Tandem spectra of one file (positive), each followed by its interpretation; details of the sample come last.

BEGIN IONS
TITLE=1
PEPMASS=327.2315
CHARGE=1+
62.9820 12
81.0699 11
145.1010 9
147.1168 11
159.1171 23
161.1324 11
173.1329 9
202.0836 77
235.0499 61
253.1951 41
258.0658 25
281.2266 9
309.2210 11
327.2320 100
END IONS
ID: Composition C22H31O2+; not identified further. Observed at 238 s.

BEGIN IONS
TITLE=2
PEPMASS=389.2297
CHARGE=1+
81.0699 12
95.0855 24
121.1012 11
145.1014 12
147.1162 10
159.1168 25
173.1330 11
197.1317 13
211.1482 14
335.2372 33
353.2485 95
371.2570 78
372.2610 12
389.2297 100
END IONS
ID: Ion formula probably C21H34NaO5+. A better scan would help confirm this. Observed at 239 s.

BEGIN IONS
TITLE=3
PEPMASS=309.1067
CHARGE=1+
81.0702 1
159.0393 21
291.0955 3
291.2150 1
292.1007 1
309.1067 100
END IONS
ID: Neutral losses: H2O to 291.0955. Observed at 239 s.

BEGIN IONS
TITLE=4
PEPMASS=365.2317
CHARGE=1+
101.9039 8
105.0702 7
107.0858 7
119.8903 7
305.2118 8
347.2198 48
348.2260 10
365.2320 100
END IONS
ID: Ion formula probably C21H33O5+. A better scan would help confirm this. Observed at 246 s.

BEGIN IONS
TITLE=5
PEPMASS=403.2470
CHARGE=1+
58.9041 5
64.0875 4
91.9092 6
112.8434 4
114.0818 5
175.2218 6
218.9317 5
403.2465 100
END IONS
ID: Composition C24H35O5+; not identified further. A better scan would help confirm this. Observed at 249 s.

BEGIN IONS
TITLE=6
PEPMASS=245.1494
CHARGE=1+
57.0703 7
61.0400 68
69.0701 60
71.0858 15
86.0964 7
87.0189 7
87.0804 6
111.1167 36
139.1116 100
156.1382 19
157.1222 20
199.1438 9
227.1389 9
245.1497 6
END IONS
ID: [M+H]+ of C11H20N2O4; best candidate, uncertain: 2-(carbamoylcarbamoyl)-2-ethyl-3-methylhexanoic acid, CCCC(C)C(CC)(C(=O)O)C(=O)NC(N)=O. Class: Carboxylic acids and derivatives. Observed at 251 s.
Annotated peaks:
  m/z 57.0703 C4H9+
  m/z 69.0701 C5H9+
  m/z 71.0858 C5H11+
  m/z 86.0964 C5H12N+
  m/z 87.0189 C2H3N2O2+
  m/z 87.0804 C5H11O+
  m/z 111.1167 C8H15+
  m/z 139.1116 C9H15O+
  m/z 156.1382 C9H18NO+ loss of C2H3NO3
  m/z 157.1222 C9H17O2+ loss of C2H4N2O2
  m/z 199.1438 C10H19N2O2+ loss of CH2O2
  m/z 227.1389 C11H19N2O3+ loss of H2O
  m/z 245.1497 precursor
Structure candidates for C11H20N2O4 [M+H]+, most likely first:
  2-(carbamoylcarbamoyl)-2-ethyl-3-methylhexanoic acid, CCCC(C)C(CC)(C(=O)O)C(=O)NC(N)=O, p=0.67
  not listed, p=0.33

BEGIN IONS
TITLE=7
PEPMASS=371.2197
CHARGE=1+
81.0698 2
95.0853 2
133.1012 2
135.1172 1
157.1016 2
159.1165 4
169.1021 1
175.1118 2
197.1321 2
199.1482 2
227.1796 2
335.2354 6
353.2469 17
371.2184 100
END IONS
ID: Low-mass fragments fit 159.1165 C12H15+, 157.1016 C12H13+, 135.1172 C10H15+, 133.1012 C10H13+, 95.0853 C7H11+, 81.0698 C6H9+. Observed at 252 s.

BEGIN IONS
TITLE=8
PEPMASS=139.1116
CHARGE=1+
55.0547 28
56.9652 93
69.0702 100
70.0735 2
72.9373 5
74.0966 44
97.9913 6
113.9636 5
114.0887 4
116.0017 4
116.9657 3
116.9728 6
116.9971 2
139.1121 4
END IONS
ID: Composition C9H15O+; not identified further. Some main peaks are unassigned, so the spectrum may be mixed. Observed at 253 s.

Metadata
Species: Rattus
MS platform: Q Exactive
Study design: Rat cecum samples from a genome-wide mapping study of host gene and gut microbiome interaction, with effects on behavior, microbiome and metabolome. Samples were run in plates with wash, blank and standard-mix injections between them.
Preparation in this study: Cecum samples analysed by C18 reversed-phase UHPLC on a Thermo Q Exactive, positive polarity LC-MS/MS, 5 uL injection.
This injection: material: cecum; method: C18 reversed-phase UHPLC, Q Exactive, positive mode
Dataset: SEED - Rat Cecum
MassIVE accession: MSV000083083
